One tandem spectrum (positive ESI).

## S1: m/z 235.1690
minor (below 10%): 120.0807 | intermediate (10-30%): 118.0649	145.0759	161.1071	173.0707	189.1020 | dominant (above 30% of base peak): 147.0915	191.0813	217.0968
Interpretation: Best ion formula, uncertain: C15H23O2+. This scan alone may not settle the call. Some main peaks are unassigned, so the spectrum may be mixed. Retention time: 260 s.

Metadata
Source: Mus musculus
Acquired on: Q Exactive
Study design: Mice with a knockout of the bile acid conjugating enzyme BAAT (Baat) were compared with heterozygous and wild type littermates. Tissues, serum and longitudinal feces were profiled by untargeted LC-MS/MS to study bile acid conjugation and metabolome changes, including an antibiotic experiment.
Extract: 70% methanol
Genotype: Baat knockout
Material: feces
Data set: BAAT knockout mouse metabolome
Accession: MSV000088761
